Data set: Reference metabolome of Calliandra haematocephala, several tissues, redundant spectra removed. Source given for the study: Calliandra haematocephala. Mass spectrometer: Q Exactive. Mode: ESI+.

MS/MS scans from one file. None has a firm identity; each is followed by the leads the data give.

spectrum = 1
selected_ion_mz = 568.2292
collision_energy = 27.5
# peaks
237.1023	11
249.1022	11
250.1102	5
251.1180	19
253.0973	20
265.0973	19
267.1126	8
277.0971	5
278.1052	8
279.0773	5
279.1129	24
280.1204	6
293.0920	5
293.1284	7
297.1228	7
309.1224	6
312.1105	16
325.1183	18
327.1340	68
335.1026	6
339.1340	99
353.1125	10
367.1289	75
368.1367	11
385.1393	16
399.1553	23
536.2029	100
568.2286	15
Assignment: Mass differences fit CH4O to 536.2029. Candidate ion formulas, none certain: C29H34N3O9+, score 0.27. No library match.

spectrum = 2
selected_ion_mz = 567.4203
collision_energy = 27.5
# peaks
67.0551	45 = C5H7+
69.0707	25 = C5H9+
79.0551	44 = C6H7+
81.0706	63 = C6H9+
91.0549	66 = C7H7+
93.0705	75 = C7H9+
95.0862	49 = C7H11+
105.0704	89 = C8H9+
107.0861	61 = C8H11+
109.1017	58 = C8H13+
117.0704	28 = C9H9+
119.0859	100 = C9H11+
121.1016	57 = C9H13+
129.0702	21 = C10H9+
131.0858	48 = C10H11+
133.1015	54 = C10H13+
135.1172	31 = C10H15+
143.0857	37 = C11H11+
145.1013	62 = C11H13+
147.1168	24 = C11H15+
157.1015	37 = C12H13+
159.1171	37 = C12H15+
169.1019	24 = C13H13+
171.1168	28 = C13H15+
173.1331	22 = C13H17+
175.1484	28 = C13H19+
197.1325	21 = C15H17+
567.4161	43 = C40H55O2+ (precursor)
Assignment: Likely formula C40H54O2 ([M+H]+, ion C40H55O2+).

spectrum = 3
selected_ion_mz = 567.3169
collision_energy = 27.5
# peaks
55.0552	28 = C4H7+
67.0551	100 = C5H7+
69.0343	17 = C4H5O+
69.0707	14 = C5H9+
79.0550	32 = C6H7+
81.0343	60 = C5H5O+
81.0706	56 = C6H9+
83.0499	11 = C5H7O+
83.0864	14 = C6H11+
91.0549	27 = C7H7+
93.0705	33 = C7H9+
95.0862	18 = C7H11+
97.0289	11 = C5H5O2+
105.0704	15 = C8H9+
107.0860	21 = C8H11+
109.0288	15 = C6H5O2+
109.1016	45 = C8H13+
111.0445	12 = C6H7O2+
119.0860	12 = C9H11+
121.1013	11 = C9H13+
127.0394	11 = C6H7O3+
131.0858	9 = C10H11+
149.1327	14 = C11H17+
173.1180	12 = C9H17O3+
195.1388	9 = C12H19O2+
299.1499	10 = C15H23O6+
423.2749	11 = C24H39O6+ (loss of C6H8O4)
567.3177	92 = C30H47O10+ (precursor)
Assignment: Ion formula probably C30H47O10+.

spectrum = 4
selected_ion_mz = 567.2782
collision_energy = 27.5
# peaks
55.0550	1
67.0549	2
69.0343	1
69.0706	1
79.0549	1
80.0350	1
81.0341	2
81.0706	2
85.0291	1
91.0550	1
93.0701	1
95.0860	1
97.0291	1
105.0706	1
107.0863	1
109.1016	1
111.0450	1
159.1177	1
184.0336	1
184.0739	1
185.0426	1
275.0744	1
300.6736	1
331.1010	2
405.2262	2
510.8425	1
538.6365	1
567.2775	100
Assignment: Mass differences fit C6H10O5 to 405.2262. Fragments with one fitting formula: 109.1016 C8H13+, 95.0860 C7H11+, 93.0701 C7H9+, 81.0341 C5H5O+. Formula: undetermined. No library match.

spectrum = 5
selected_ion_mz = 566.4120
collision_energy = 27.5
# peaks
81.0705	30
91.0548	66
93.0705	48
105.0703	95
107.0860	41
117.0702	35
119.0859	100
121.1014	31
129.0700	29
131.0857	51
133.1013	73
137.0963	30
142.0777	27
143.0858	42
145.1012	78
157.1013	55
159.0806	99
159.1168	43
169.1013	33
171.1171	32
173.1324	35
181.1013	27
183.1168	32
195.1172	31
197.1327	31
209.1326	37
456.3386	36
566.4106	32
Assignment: Fragments with one fitting formula: 173.1324 C13H17+, 171.1171 C13H15+, 169.1013 C13H13+, 159.1168 C12H15+, 157.1013 C12H13+, 145.1012 C11H13+, 143.0858 C11H11+, 137.0963 C9H13O+, 133.1013 C10H13+, 131.0857 C10H11+, 129.0700 C10H9+, 121.1014 C9H13+, 119.0859 C9H11+, 117.0702 C9H9+, 107.0860 C8H11+, 105.0703 C8H9+, 93.0705 C7H9+, 91.0548 C7H7+, 81.0705 C6H9+. Often a marker: 91.0548 (benzyl or tropylium); isomers are possible. Candidate ion formulas, none certain: C36H57NO2P+, score 0.09. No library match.

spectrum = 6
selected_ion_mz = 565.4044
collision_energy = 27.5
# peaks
67.0550	16 = C5H7+
79.0550	18 = C6H7+
81.0706	23 = C6H9+
91.0549	28 = C7H7+
93.0705	33 = C7H9+
95.0861	25 = C7H11+
105.0704	55 = C8H9+
107.0860	27 = C8H11+
119.0859	56 = C9H11+
121.1015	40 = C9H13+
131.0857	20 = C10H11+
133.1014	29 = C10H13+
142.0780	16 = C11H10+•
143.0858	26 = C11H11+
145.1013	34 = C11H13+
157.1015	36 = C12H13+
159.1171	20 = C12H15+
165.0913	20 = C10H13O2+
169.1014	18 = C13H13+
171.1170	23 = C13H15+
173.1329	18 = C13H17+
183.1171	16 = C14H15+
185.1328	17 = C14H17+
197.1329	16 = C15H17+
207.1175	17 = C16H15+
209.1326	17 = C16H17+
221.1543	38 = C14H21O2+
565.4047	100 = C40H53O2+ (precursor)
Assignment: [M+H]+ of C40H52O2; a weak lead is CC(C#CC1=C(C)CC(O)CC1(C)C)=CC=CC(C)=CC=CC=C(C)C=CC=C(C)C#CC1C(C)=CC(O)CC1(C)C or something close to it.
Ranked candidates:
violaxanthin, CC(C=CC=C(C)C=CC12OC1(C)CC(O)CC2(C)C)=CC=CC=C(C)C=CC=C(C)C=CC12OC1(C)CC(O)CC2(C)C as [M+H-2H2O]+ (0.05)
CC(C#CC1=C(C)CC(O)CC1(C)C)=CC=CC(C)=CC=CC=C(C)C=CC=C(C)C#CC1C(C)=CC(O)CC1(C)C as [M+H]+ (0.05)
something else (0.90)

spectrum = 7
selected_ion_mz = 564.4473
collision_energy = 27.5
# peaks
55.0552	44 = C4H7+
57.0344	12 = C3H5O+
57.0708	44 = C4H9+
67.0551	56 = C5H7+
69.0709	63 = C5H9+
71.0863	37 = C5H11+
79.0548	22 = C6H7+
81.0706	76 = C6H9+
83.0862	45 = C6H11+
85.1018	17 = C6H13+
91.0546	17 = C7H7+
93.0705	29 = C7H9+
95.0861	75 = C7H11+
97.0655	19 = C6H9O+
97.1016	40 = C7H13+
105.0705	14 = C8H9+
107.0859	28 = C8H11+
109.1018	36 = C8H13+
121.1014	41 = C9H13+
123.1173	17 = C9H15+
135.1169	35 = C10H15+
282.2788	20 = C18H36NO+
283.2825	27
399.3470	37 = C24H47O4+ (loss of C6H15NO4)
437.3628	71 = C27H49O4+ (loss of C3H13NO4)
455.3727	57 = C27H51O5+ (loss of C3H11NO3)
511.4000	15 = C30H55O6+ (loss of 2 H2O + NH3)
529.4100	100 = C30H57O7+ (loss of H2O + NH3)
Assignment: [M+NH4]+ of C30H58O8; a weak lead is bis(2,3-dihydroxypropyl) tetracosanedioate, O=C(CCCCCCCCCCCCCCCCCCCCCCC(=O)OCC(O)CO)OCC(O)CO or something close to it.
Ranked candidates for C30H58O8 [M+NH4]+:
bis(2,3-dihydroxypropyl) tetracosanedioate, O=C(CCCCCCCCCCCCCCCCCCCCCCC(=O)OCC(O)CO)OCC(O)CO (0.13)
CC(=CCC(=O)OCC(O)COCC(O)COCC(O)CO)CCCC(C)CCCC(C)CCCC(C)C (0.04)
something else (0.83)

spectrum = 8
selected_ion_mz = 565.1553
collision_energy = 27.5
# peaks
57.0344	20 = C3H5O+
61.0292	6 = C2H5O2+
69.0344	23 = C4H5O+
71.0500	13 = C4H7O+
73.0292	47 = C3H5O2+
83.0498	9 = C5H7O+
85.0291	27 = C4H5O2+
97.0290	15 = C5H5O2+
111.0443	7 = C6H7O2+
115.0393	10 = C5H7O3+
121.0289	22 = C7H5O2+
129.0549	7 = C6H9O3+
283.0589	6
286.0474	6
287.0551	83 = C15H11O6+
299.0550	43 = C16H11O6+
300.0628	9
302.0422	5
311.0560	12 = C17H11O6+
317.0659	21 = C16H13O7+
325.0701	15 = C18H13O6+
329.0656	100 = C17H13O7+
351.0880	10 = C20H15O6+
353.0657	29 = C19H13O7+
379.0817	25
397.0923	66 = C21H17O8+ (loss of C5H12O6)
415.1010	18
433.1130	25 = C21H21O10+ (loss of C5H8O4)
Assignment: [M+H]+ of C26H28O14; a weak lead is CC1OC(OC2C(Oc3c(-c4ccc(O)cc4)oc4cc(O)cc(O)c4c3=O)OCC(O)C2O)C(O)C(O)C1O or something close to it.

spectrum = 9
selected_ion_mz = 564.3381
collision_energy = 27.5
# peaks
55.0551	30 = C4H7+
57.0344	23 = C3H5O+
67.0551	73 = C5H7+
69.0707	29 = C5H9+
79.0550	87 = C6H7+
81.0706	87 = C6H9+
85.0292	20 = C4H5O2+
91.0549	86 = C7H7+
93.0705	100 = C7H9+
95.0862	42 = C7H11+
97.0289	23 = C5H5O2+
105.0705	76 = C8H9+
107.0860	49 = C8H11+
117.0703	24 = C9H9+
119.0859	55 = C9H11+
121.1014	41 = C9H13+
131.0856	37 = C10H11+
133.1014	53 = C10H13+
135.1171	25 = C10H15+
145.1014	22 = C11H13+
147.1168	47 = C11H15+
149.1327	33 = C11H17+
159.1170	35 = C12H15+
161.1329	29 = C12H17+
241.1951	19 = C18H25+
259.2061	57 = C18H27O+
269.1747	60 = C15H25O4+
351.2531	51 = C21H35O4+
Assignment: Likely formula C27H46O11 ([M+NH4]+, ion C27H50NO11+).

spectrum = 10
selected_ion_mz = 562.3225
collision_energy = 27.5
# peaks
55.0552	12 = C4H7+
67.0551	15 = C5H7+
69.0343	6 = C4H5O+
69.0707	15 = C5H9+
79.0550	15 = C6H7+
81.0342	7 = C5H5O+
81.0706	12 = C6H9+
83.0862	6 = C6H11+
91.0549	9 = C7H7+
93.0705	10 = C7H9+
95.0496	5 = C6H7O+
95.0860	5 = C7H11+
97.0290	6 = C5H5O2+
97.1018	8 = C7H13+
105.0704	9 = C8H9+
107.0859	7 = C8H11+
109.1016	5 = C8H13+
117.0703	5 = C9H9+
119.0859	7 = C9H11+
121.1015	5 = C9H13+
125.0967	7 = C8H13O+
131.0857	5 = C10H11+
193.1226	5 = C12H17O2+
223.1330	11 = C13H19O3+
273.1845	12 = C18H25O2+
285.1699	6 = C15H25O5+
291.1956	100 = C18H27O3+
365.2325	74 = C21H33O5+ (loss of C6H15NO6)
Assignment: Likely formula C27H44O11 ([M+NH4]+, ion C27H48NO11+).

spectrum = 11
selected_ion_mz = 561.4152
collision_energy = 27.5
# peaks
55.0552	20 = C4H7+
57.0344	9 = C3H5O+
67.0551	48 = C5H7+
69.0707	16 = C5H9+
79.0550	42 = C6H7+
81.0706	42 = C6H9+
83.0498	7 = C5H7O+
83.0862	9 = C6H11+
91.0549	30 = C7H7+
93.0705	35 = C7H9+
95.0497	9 = C6H7O+
95.0861	33 = C7H11+
105.0703	19 = C8H9+
107.0860	12 = C8H11+
109.1015	9 = C8H13+
117.0339	19 = C8H5O+
119.0862	14 = C9H11+
129.0699	8 = C10H9+
133.1014	13 = C10H13+
145.0286	45 = C9H5O2+
147.1170	17 = C11H15+
161.1328	7 = C12H17+
171.1171	14 = C13H15+
177.0548	100 = C10H9O3+
207.1386	15 = C13H19O2+
281.1750	43 = C16H25O4+
337.2744	19 = C21H37O3+
543.4052	30 = C34H55O5+ (loss of H2O)
Assignment: Ion formula probably C34H57O6+.

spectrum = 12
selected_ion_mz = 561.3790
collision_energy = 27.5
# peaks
55.0552	36 = C4H7+
67.0551	85 = C5H7+
69.0708	34 = C5H9+
79.0549	59 = C6H7+
81.0706	100 = C6H9+
83.0862	15 = C6H11+
91.0549	61 = C7H7+
93.0705	63 = C7H9+
95.0862	41 = C7H11+
97.0654	20 = C6H9O+
105.0704	50 = C8H9+
107.0859	40 = C8H11+
109.1017	20 = C8H13+
117.0702	17 = C9H9+
119.0859	36 = C9H11+
121.1014	26 = C9H13+
131.0858	32 = C10H11+
133.1014	38 = C10H13+
135.1169	16 = C10H15+
145.1013	20 = C11H13+
147.1170	29 = C11H15+
149.0962	15 = C10H13O+
159.1173	16 = C12H15+
161.1326	16 = C12H17+
275.2005	41 = C18H27O2+
349.2383	16 = C21H33O4+
543.3686	35 = C33H51O6+ (loss of H2O)
561.3782	35 = C33H53O7+ (precursor)
Assignment: Likely formula C33H52O7 ([M+H]+, ion C33H53O7+).

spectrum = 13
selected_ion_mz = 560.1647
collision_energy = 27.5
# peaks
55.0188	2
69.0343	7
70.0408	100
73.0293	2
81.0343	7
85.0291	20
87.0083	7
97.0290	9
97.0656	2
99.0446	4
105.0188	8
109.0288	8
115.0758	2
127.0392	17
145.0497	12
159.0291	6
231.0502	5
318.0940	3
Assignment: Fragments with one fitting formula: 159.0291 C6H7O5+, 145.0497 C6H9O4+, 127.0392 C6H7O3+, 109.0288 C6H5O2+, 105.0188 C3H5O4+, 97.0290 C5H5O2+. Formula: undetermined. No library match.

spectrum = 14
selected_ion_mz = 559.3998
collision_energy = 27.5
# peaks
55.0552	30 = C4H7+
67.0551	92 = C5H7+
69.0707	21 = C5H9+
79.0550	91 = C6H7+
81.0706	81 = C6H9+
83.0498	16 = C5H7O+
91.0548	67 = C7H7+
93.0705	100 = C7H9+
95.0498	19 = C6H7O+
95.0862	53 = C7H11+
105.0704	49 = C8H9+
107.0861	32 = C8H11+
109.1016	19 = C8H13+
117.0700	17 = C9H9+
119.0859	25 = C9H11+
121.1016	21 = C9H13+
129.0702	18 = C10H9+
131.0855	20 = C10H11+
133.1012	21 = C10H13+
135.1172	15 = C10H15+
145.1010	19 = C11H13+
147.1169	37 = C11H15+
171.1168	25 = C13H15+
207.1379	21 = C13H19O2+
281.1750	54 = C16H25O4+
335.2580	26 = C21H35O3+
541.3896	51 = C34H53O5+ (loss of H2O)
559.3981	24 = C34H55O6+ (precursor)
Assignment: Ion formula probably C34H55O6+.

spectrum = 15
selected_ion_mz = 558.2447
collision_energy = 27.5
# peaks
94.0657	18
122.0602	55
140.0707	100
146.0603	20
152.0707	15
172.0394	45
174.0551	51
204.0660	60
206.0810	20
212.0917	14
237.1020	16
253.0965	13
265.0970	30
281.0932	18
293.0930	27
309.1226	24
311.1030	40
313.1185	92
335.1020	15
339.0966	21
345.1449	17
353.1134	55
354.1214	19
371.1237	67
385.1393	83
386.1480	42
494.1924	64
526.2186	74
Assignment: Mass differences fit CH4O to 526.2186. Fragments with one fitting formula: 152.0707 C8H10NO2+, 140.0707 C7H10NO2+, 122.0602 C7H8NO+, 94.0657 C6H8N+. Candidate ion formulas, none certain: C28H36N3O9+, score 0.43. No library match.

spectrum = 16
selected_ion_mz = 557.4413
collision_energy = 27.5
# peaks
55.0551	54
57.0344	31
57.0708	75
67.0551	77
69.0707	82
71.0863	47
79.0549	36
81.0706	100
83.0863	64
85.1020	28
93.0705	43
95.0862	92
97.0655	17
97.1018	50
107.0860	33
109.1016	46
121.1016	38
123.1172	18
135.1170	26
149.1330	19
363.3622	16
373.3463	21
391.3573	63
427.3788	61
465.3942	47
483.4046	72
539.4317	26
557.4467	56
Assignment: Mass differences fit H2O to 539.4317. Fragments with one fitting formula: 149.1330 C11H17+, 135.1170 C10H15+, 123.1172 C9H15+, 121.1016 C9H13+, 109.1016 C8H13+, 107.0860 C8H11+, 97.1018 C7H13+, 95.0862 C7H11+, 93.0705 C7H9+. Formula: undetermined. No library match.

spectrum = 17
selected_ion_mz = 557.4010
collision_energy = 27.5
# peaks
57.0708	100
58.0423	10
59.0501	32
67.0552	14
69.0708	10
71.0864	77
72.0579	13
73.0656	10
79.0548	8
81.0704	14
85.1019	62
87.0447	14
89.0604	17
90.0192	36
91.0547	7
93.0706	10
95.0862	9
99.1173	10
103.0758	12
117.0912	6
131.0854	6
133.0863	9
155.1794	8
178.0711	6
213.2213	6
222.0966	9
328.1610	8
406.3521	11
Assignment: Fragments with one fitting formula: 155.1794 C11H23+, 133.0863 C6H13O3+, 131.0854 C10H11+, 117.0912 C6H13O2+, 103.0758 C5H11O2+, 99.1173 C7H15+, 95.0862 C7H11+, 91.0547 C7H7+, 87.0447 C4H7O2+, 81.0704 C6H9+, 79.0548 C6H7+. Formula: undetermined. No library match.

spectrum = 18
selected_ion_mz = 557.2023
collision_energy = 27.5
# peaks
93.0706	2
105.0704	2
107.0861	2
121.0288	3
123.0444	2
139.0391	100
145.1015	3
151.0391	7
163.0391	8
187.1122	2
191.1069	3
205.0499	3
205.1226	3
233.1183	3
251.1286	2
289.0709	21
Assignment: Candidate ion formulas, none certain: C29H33O11+, score 0.78. Under C29H33O11+: assigned ions: 289.0709 C15H13O6+, 163.0391 C9H7O3+, 151.0391 C8H7O3+, 139.0391 C7H7O3+. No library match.

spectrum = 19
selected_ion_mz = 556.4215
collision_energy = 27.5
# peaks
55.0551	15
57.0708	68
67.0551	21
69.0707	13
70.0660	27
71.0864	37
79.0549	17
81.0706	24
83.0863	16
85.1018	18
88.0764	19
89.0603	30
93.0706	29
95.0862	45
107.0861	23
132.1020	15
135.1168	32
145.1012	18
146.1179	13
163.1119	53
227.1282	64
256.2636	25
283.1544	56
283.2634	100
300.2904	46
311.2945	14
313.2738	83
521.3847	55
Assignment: Mass differences fit H2O + NH3 to 521.3847. Fragments with one fitting formula: 163.1119 C11H15O+, 146.1179 C7H16NO2+, 145.1012 C11H13+, 135.1168 C10H15+, 132.1020 C6H14NO2+, 107.0861 C8H11+, 95.0862 C7H11+, 89.0603 C4H9O2+. Often a marker: 89.0603 (polyethylene glycol unit); isomers are possible. Formula: undetermined. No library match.
